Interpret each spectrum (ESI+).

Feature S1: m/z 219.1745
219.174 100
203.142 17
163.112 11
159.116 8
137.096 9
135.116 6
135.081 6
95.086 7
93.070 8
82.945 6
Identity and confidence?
C15H23O+; most likely C15H22O as [M+H]+. No structure assigned. (p = 0.89). Retention 615 s.
Annotated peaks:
- 93.070 = C7H9+ (C8H14O lost)
- 95.086 = C7H11+ (C8H12O lost)
- 135.081 = C9H11O+ (C6H12 lost)
- 135.116 = C10H15+ (C5H8O lost)
- 137.096 = C9H13O+ (C6H10 lost)
- 163.112 = C11H15O+ (C4H8 lost)
- 219.174 = C15H23O+ precursor
Structure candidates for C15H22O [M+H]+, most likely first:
- Nootkatone, C=C(C)C1CCC2=CC(=O)CC(C)C2(C)C1 0.44
- alpha-Cyperone, C=C(C)C1CCC2(C)CCC(=O)C(C)=C2C1 0.04
- C=C1CC(=O)C2C3CCC(C)C12CC3(C)C 0.04
- albaflavenone, CC1=C2C(=O)CC(C)C23CCC(C3)C1(C)C 0.03
- not listed 0.45

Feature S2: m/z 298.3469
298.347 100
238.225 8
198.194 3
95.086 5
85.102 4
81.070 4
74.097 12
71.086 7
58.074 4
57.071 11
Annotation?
The ion is C20H44N+. Retention 615 s.

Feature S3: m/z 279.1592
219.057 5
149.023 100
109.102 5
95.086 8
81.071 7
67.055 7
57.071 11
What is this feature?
Tentatively Dibutyl phthalate, CCCCOC(=O)c1ccccc1C(=O)OCCCC or a related isomer (C16H22O4, [M+H]+). Likely class: Benzene and substituted derivatives. (p = 0.66). Retention 616 s.
Annotated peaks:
- 57.071 = C4H9+
- 67.055 = C5H7+
- 81.071 = C6H9+ (C10H14O4 lost)
- 95.086 = C7H11+ (C9H12O4 lost)
- 109.102 = C8H13+ (C8H10O4 lost)
- 149.023 = C8H5O3+ (C8H18O lost)
Structure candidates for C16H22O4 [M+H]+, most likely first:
- Dibutyl phthalate, CCCCOC(=O)c1ccccc1C(=O)OCCCC 0.66
- Diisobutyl phthalate, CC(C)COC(=O)c1ccccc1C(=O)OCC(C)C 0.08
- not listed 0.26

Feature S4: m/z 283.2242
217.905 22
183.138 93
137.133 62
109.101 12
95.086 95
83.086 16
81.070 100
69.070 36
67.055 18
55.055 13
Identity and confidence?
Fragments with one fitting formula: 83.086 C6H11+, 81.070 C6H9+, 69.070 C5H9+, 67.055 C5H7+. Retention 618 s.

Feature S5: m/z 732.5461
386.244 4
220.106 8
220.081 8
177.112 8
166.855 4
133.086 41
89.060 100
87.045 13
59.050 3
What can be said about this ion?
Tentatively CCCCCCCCCCCCOCCOCCOCCOCCOCCOCCOCCOCCOCCOCCOCCOCCO or a related isomer (C36H74O13, [M+NH4]+). (p = 0.58). Retention 619 s.
Annotated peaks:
- 87.045 = C4H7O2+
- 89.060 = C4H9O2+
- 133.086 = C6H13O3+
- 177.112 = C8H17O4+
- 220.081 = C8H14NO6+
Structure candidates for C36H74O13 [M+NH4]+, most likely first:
- CCCCCCCCCCCCOCCOCCOCCOCCOCCOCCOCCOCCOCCOCCOCCOCCO 0.58
- CCCCCCCCCCCCC(O)COCCOCCOCCOCCOCCOCCOCCOCCOCCOCCOCCO 0.03
- not listed 0.39

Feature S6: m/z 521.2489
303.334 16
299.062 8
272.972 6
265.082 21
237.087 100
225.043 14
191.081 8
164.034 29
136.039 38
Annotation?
[M+H]+ of C26H36N2O9; best candidate, uncertain: Antimycin A3, CCCCC1C(=O)OC(C)C(NC(=O)c2cccc(NC=O)c2O)C(=O)OC(C)C1OC(=O)CC(C)C. (p = 0.68). Retention 619 s.
Annotated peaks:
- 136.039 = C7H6NO2+
- 164.034 = C8H6NO3+
- 191.081 = C10H11N2O2+
- 225.043 = C13H7NO3+•
- 237.087 = C11H13N2O4+
- 265.082 = C12H13N2O5+
Structure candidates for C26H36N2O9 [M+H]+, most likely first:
- Antimycin A3, CCCCC1C(=O)OC(C)C(NC(=O)c2cccc(NC=O)c2O)C(=O)OC(C)C1OC(=O)CC(C)C 0.68
- Antimycin A3a 2'R-epimer, CCCCC1C(=O)OC(C)C(NC(=O)c2cccc(NC=O)c2O)C(=O)OC(C)C1OC(=O)C(C)CC 0.07
- not listed 0.25

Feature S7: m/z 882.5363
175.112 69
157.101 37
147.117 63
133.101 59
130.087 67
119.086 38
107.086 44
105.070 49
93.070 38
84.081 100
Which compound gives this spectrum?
Best ion formula, uncertain: C50H76NO12+. (p = 0.81). Retention 620 s.
Annotated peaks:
- 84.081 = C5H10N+
- 93.070 = C7H9+
- 105.070 = C8H9+
- 107.086 = C8H11+
- 119.086 = C9H11+
- 130.087 = C6H12NO2+
- 133.101 = C10H13+
- 147.117 = C11H15+
- 157.101 = C12H13+
- 175.112 = C12H15O+
Structure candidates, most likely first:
- COC1CC(CC(C)C2CC(=O)C(C)=CC(C)C(O)C(OC)C(=O)C(C)CC(C)C=CC=CC=C(C)C(O)CC3CCC(C)C(O)(O3)C(=O)C(=O)N3CCCCC3C(=O)O2)CCC1O as [M+H-H2O]+ 0.18
- COC1CC(CC(C)C2CC(=O)C(C)C=C(C)C(O)C(OC)C(=O)C(C)CC(C)C=CC=CC=C(C)C=CC3CCC(C)C(O)(O3)C(=O)C(=O)N3CCCCC3C(=O)O2)CCC1O as [M+H]+ 0.05
- 41-O-demethylrapamycin, COC1CC2CCC(C)C(O)(O2)C(=O)C(=O)N2CCCCC2C(=O)OC(C(C)CC2CCC(O)C(O)C2)CC(=O)C(C)C=C(C)C(O)C(OC)C(=O)C(C)CC(C)C=CC=CC=C1C as [M+H-H2O]+ 0.03
- not listed 0.74

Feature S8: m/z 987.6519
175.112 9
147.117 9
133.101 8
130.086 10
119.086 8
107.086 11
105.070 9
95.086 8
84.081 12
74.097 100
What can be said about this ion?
Tentatively CCOC1CCC(CC(C)C2CC(=O)C(C)C=C(C)C(OCC)C(OC)C(=O)C(C)CC(C)C=CC=CC=C(C)C(OC)CC3CCC(C)C(O)(O3)C(=O)C(=O)N3CCCCC3C(=O)O2)CC1OC or a related isomer (C55H87NO13, [M+NH4]+). (p = 0.52). Retention 620 s.
Annotated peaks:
- 74.097 = C4H12N+
- 84.081 = C5H10N+
- 95.086 = C7H11+
- 105.070 = C8H9+
- 107.086 = C8H11+
- 119.086 = C9H11+
- 130.086 = C6H12NO2+
- 133.101 = C10H13+
- 147.117 = C11H15+
- 175.112 = C12H15O+
Structure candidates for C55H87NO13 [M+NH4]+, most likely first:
- CCCCOC1CCC(CC(C)C2CC(=O)C(C)C=C(C)C(O)C(OC)C(=O)C(C)CC(C)C=CC=CC=C(C)C(OC)CC3CCC(C)C(O)(O3)C(=O)C(=O)N3CCCCC3C(=O)O2)CC1OC 0.06
- CCOC1CCC(CC(C)C2CC(=O)C(C)C=C(C)C(OCC)C(OC)C(=O)C(C)CC(C)C=CC=CC=C(C)C(OC)CC3CCC(C)C(O)(O3)C(=O)C(=O)N3CCCCC3C(=O)O2)CC1OC 0.06
- C=C1C(C)CC(C)C=CC=CC=C(C)C(OC)CC2CCC(C)C(O)(O2)C(=O)C(=O)N2CCCCC2C(=O)OC(C(C)CC2CCC(OCCOC)C(OC)C2)CC(=O)C(C)C=C(C)C(O)C1OC 0.05
- CCCOC1CCC(CC(C)C2CC(=O)C(C)C=C(C)C(OC)C(OC)C(=O)C(C)CC(C)C=CC=CC=C(C)C(OC)CC3CCC(C)C(O)(O3)C(=O)C(=O)N3CCCCC3C(=O)O2)CC1OC 0.04
- not listed 0.79

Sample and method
Acquired on: Q Exactive HF
Preparation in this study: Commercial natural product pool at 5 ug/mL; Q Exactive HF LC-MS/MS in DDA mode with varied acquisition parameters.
Sample metadata: method: DDA, Top 15; dose: 5 ug/mL; material: commercial natural products pool
Dataset: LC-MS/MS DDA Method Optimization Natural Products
